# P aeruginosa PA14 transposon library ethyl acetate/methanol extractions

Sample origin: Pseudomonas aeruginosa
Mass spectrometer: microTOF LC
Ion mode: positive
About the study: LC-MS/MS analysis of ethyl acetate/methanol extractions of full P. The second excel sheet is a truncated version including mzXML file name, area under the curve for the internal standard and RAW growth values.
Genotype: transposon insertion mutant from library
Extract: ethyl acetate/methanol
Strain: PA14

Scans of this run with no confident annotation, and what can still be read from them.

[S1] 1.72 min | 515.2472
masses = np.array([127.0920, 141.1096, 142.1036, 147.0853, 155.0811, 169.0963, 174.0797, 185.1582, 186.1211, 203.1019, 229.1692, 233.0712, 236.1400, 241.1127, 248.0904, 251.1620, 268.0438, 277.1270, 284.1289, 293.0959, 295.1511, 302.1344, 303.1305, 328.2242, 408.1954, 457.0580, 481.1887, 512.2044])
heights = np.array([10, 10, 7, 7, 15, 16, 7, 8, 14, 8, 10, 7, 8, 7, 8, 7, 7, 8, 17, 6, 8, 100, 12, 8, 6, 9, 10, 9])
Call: C21H35N6O9+; most likely C21H34N6O9 as [M+H]+. No structure assigned. Class: Carboxylic acids and derivatives. A better scan would help confirm this.
Peaks:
155.0811: C7H11N2O2+
169.0963: C8H13N2O2+
229.1692: C15H21N2+
236.1400: C12H18N3O2+
241.1127: C6H17N4O6+
302.1344: C12H20N3O6+
328.2242: C16H30N3O4+ (C5H5N3O5 lost)
408.1954: C16H30N3O9+ (C5H5N3 lost)
Structure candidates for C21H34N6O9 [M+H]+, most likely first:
0.19 CC(C)C(NC(=O)C(N)CC(N)=O)C(=O)N1CCCC1C(=O)NCC(=O)NC(CCC(=O)O)C(=O)O (in silico)
0.81 not listed

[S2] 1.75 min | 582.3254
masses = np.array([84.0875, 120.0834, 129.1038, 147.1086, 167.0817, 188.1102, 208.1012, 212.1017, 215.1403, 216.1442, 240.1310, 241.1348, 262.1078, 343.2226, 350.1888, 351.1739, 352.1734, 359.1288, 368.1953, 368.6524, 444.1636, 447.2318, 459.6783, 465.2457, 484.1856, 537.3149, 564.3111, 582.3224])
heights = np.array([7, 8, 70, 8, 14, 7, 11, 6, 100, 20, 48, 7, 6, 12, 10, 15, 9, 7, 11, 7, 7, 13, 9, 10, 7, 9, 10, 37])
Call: C26H44N7O8+; most likely C26H43N7O8 as [M+H]+. No structure assigned. Class: Polypeptides. A better scan would help confirm this.
Peaks:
129.1038: C6H13N2O+
167.0817: C8H11N2O2+
212.1017: C9H14N3O3+
215.1403: C10H19N2O3+
240.1310: C6H18N5O5+
350.1888: C14H28N3O7+
359.1288: C12H19N6O7+
368.1953: C16H26N5O5+
447.2318: C21H31N6O5+ (C5H13NO3 lost)
564.3111: C26H42N7O7+ (H2O lost)
582.3224: precursor
Structure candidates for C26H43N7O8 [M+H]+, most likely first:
0.14 CC(C)C(NC(=O)C1CCCN1C(=O)C(CCCCN)NC(=O)C(CCC(N)=O)NC(=O)C1CCC(=O)N1)C(=O)O (in silico)
0.86 not listed

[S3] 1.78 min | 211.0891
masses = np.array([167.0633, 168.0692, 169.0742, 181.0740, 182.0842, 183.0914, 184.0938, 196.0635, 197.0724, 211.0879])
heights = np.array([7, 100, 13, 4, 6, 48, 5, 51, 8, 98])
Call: [M+H]+ of C13H10N2O, probably Pyocyanin, C[n+]1c2ccccc2nc2c([O-])cccc21. Class: Diazanaphthalenes.
Peaks:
181.0740: C12H9N2+ (CH2O lost)
183.0914: C12H11N2+ (CO lost)
197.0724: C12H9N2O+ (CH2 lost)
211.0879: precursor
Structure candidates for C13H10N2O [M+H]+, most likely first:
0.89 Pyocyanin, C[n+]1c2ccccc2nc2c([O-])cccc21
0.11 not listed

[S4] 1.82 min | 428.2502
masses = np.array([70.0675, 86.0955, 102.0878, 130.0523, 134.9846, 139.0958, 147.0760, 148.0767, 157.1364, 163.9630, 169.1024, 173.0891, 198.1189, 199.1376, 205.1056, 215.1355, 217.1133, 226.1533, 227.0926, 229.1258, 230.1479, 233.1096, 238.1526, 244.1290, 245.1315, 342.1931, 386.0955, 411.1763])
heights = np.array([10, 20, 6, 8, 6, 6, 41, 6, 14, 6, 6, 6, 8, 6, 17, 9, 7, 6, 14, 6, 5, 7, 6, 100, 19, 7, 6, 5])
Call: C19H34N5O6+; most likely C19H33N5O6 as [M+H]+. No structure assigned. Class: Polypeptides. A better scan would help confirm this.
Peaks:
86.0955: C5H12N+
147.0760: C5H11N2O3+
169.1024: C13H13+
230.1479: C10H20N3O3+ (C9H14N2O3 lost)
233.1096: C16H13N2+ (C3H21N3O6 lost)
244.1290: C10H18N3O4+ (C9H16N2O2 lost)
Structure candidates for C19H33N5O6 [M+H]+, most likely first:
0.11 CCC(C)C(NC(=O)C(C)N)C(=O)N1CCCC1C(=O)NC(CCC(N)=O)C(=O)O (in silico)
0.07 CC(C)CC(NC(=O)C(C)N)C(=O)N1CCCC1C(=O)NC(CCC(N)=O)C(=O)O (in silico)
0.82 not listed

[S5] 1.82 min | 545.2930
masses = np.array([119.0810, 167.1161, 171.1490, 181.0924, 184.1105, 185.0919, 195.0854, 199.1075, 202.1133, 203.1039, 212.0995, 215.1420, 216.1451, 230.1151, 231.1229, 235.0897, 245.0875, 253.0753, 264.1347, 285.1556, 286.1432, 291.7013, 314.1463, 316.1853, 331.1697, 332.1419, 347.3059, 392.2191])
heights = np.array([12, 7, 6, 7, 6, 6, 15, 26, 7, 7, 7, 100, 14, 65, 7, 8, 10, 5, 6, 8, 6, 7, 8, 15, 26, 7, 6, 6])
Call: C23H41N6O9+; most likely C23H40N6O9 as [M+H]+. No structure assigned. A better scan would help confirm this.
Peaks:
119.0810: C4H11N2O2+
171.1490: C9H19N2O+
181.0924: C4H13N4O4+
184.1105: C13H14N+
185.0919: C8H13N2O3+
199.1075: C9H15N2O3+
215.1420: C15H19O+
235.0897: C8H15N2O6+
264.1347: C13H18N3O3+
286.1432: C17H20NO3+
392.2191: C20H30N3O5+ (C3H11N3O4 lost)
Structure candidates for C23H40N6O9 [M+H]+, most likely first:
0.15 CC(C)C(NC(=O)C1CCCN1C(=O)C(NC(=O)C(CCC(N)=O)NC(=O)C(N)C(C)O)C(C)O)C(=O)O (in silico)
0.85 not listed

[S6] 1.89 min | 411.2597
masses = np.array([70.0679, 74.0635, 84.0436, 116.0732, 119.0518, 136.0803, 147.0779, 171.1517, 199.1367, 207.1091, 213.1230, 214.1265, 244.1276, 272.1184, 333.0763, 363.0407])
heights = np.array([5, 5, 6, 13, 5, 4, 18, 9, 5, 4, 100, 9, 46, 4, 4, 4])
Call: [M+H]+ of C20H34N4O5; a weak lead is CC(C)C(N)C(=O)NC(C(=O)N1CCCC1C(=O)N1CCCC1C(=O)O)C(C)C or something close to it. Class: Polypeptides.
Peaks:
84.0436: C4H6NO+
147.0779: C5H11N2O3+
207.1091: C6H15N4O4+
213.1230: C10H17N2O3+ (C10H18N2O2 lost)
244.1276: C10H18N3O4+ (C10H17NO lost)
Structure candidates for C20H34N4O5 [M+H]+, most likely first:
0.66 CC(C)C(N)C(=O)NC(C(=O)N1CCCC1C(=O)N1CCCC1C(=O)O)C(C)C
0.34 not listed

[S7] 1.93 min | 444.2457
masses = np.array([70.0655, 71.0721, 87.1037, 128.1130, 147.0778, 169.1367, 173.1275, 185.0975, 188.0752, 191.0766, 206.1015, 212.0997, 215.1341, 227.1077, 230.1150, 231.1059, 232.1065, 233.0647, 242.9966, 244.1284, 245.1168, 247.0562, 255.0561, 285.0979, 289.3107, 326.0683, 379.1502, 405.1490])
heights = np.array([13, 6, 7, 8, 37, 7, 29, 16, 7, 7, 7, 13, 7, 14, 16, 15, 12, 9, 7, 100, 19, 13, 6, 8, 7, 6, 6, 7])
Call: C19H34N5O7+; most likely C19H33N5O7 as [M+H]+. No structure assigned. A better scan would help confirm this.
Peaks:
70.0655: C4H8N+
147.0778: C5H11N2O3+
173.1275: C8H17N2O2+
185.0975: C13H13O+
191.0766: C5H11N4O4+
227.1077: C15H15O2+
244.1284: C10H18N3O4+
247.0562: C8H11N2O7+ (C11H23N3 lost)
285.0979: C13H17O7+ (C6H17N5 lost)
Structure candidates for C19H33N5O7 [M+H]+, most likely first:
0.10 CC(C)C(NC(=O)C1CCCN1C(=O)C(NC(=O)C(N)CCC(N)=O)C(C)O)C(=O)O (in silico)
0.90 not listed

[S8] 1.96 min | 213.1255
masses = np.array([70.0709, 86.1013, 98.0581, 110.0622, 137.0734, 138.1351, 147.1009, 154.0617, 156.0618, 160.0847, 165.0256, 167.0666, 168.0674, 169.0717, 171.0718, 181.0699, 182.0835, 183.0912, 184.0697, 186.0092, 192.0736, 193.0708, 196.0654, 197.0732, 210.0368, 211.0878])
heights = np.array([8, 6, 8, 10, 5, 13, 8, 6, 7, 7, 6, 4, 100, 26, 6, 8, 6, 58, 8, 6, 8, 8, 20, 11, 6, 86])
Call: Tentative composition C10H17N2O3+. Possibly formed in the source. Some main peaks are unassigned, so the spectrum may be mixed.
